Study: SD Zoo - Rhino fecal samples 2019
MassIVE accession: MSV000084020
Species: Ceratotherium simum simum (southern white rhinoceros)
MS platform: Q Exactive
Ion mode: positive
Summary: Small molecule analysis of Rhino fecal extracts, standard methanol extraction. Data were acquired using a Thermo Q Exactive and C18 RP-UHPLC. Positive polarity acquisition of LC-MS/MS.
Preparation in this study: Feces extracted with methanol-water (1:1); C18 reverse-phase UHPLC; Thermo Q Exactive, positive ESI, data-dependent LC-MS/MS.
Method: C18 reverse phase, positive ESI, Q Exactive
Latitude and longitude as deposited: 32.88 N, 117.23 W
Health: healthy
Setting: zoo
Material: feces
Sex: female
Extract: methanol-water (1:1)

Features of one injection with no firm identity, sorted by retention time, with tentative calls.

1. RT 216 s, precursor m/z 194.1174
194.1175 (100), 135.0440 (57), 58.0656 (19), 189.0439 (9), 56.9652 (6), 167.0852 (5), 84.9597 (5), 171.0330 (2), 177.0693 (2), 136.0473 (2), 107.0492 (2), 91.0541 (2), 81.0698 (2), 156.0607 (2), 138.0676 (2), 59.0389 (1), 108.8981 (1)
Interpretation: The ion is C11H16NO2+. This scan alone may not settle the call.
Assigned peaks: 58.0656 C3H8N+ | 135.0440 C8H7O2+ loss of C3H9N | 194.1175 C11H16NO2+ precursor
Structure candidates for C11H16NO2 [M]+, most likely first: (4-carboxyphenyl)methyl-trimethylazanium, C[N+](C)(C)Cc1ccc(C(=O)O)cc1 (0.30) | (3-carboxyphenyl)methyl-trimethylazanium, C[N+](C)(C)Cc1cccc(C(=O)O)c1 (0.11) | none of these (0.59)

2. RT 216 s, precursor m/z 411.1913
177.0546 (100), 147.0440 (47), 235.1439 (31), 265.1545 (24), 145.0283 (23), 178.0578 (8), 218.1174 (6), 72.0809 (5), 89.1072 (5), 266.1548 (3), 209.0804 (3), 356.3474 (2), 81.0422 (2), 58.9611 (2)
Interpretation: [M+H]+ of C23H26N2O5, probably COc1cc(C=CC(=O)NCCCCNC(=O)C=Cc2ccc(O)cc2)ccc1O.
Assigned peaks: 72.0809 C4H10N+ | 89.1072 C4H13N2+ | 145.0283 C9H5O2+ | 147.0440 C9H7O2+ coumaroyl acylium | 177.0546 C10H9O3+ feruloyl acylium | 218.1174 C13H16NO2+ from *CCCCNC(=O)C=Cc1ccc(O)cc1 | 235.1439 C13H19N2O2+ from *NCCCCNC(=O)C=Cc1ccc(O)cc1 | 265.1545 C14H21N2O3+
Structure candidates for C23H26N2O5 [M+H]+, most likely first: COc1cc(C=CC(=O)NCCCCNC(=O)C=Cc2ccc(O)cc2)ccc1O (0.72) | Coumaroyl feruloylputrescine, COc1cc(C=CC(=O)N(CCCCN)C(=O)C=Cc2ccc(O)cc2)ccc1O (0.04) | none of these (0.24)

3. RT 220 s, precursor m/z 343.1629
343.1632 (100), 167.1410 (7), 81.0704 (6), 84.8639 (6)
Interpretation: Tentative composition C17H24N2NaO4+. This scan alone may not settle the call.
Assigned peaks: 81.0704 C6H9+ | 167.1410 C9H20NaO+ | 343.1632 C17H24N2NaO4+ precursor

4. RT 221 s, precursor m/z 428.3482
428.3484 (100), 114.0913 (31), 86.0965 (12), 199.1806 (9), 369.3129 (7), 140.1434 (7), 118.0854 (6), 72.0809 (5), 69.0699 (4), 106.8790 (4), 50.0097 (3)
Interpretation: Ion C23H46N3O4+, likely [M+H]+ of C23H45N3O4; structure open.
Assigned peaks: 69.0699 C5H9+ | 72.0809 C4H10N+ | 86.0965 C5H12N+ | 114.0913 C6H12NO+ | 118.0854 C5H12NO2+ | 140.1434 C9H18N+ | 199.1806 C11H23N2O+ | 428.3484 C23H46N3O4+ precursor
Structure candidates for C23H45N3O4 [M+H]+, most likely first: CC(=O)NCCCCNCCCCCNC(=O)CCCCCCCCCCC(=O)O (in silico) (0.15) | none of these (0.85)

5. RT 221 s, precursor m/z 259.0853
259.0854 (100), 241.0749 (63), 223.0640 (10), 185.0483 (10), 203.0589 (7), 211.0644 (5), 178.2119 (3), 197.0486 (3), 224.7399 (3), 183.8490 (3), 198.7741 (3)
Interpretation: Likely metal adduct ion.

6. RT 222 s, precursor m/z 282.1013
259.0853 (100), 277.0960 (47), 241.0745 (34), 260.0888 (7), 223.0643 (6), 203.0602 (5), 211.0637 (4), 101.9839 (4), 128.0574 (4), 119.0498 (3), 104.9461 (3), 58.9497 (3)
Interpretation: Likely metal adduct ion.

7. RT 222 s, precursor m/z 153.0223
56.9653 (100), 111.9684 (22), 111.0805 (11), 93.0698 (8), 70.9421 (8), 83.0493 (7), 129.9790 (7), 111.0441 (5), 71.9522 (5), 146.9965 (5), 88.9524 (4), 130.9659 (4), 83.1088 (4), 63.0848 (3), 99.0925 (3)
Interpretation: Likely inorganic or metal-containing ion.

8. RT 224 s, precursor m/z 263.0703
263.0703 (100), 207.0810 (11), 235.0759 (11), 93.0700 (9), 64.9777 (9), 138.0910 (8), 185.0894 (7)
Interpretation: The ion is C17H11O3+.
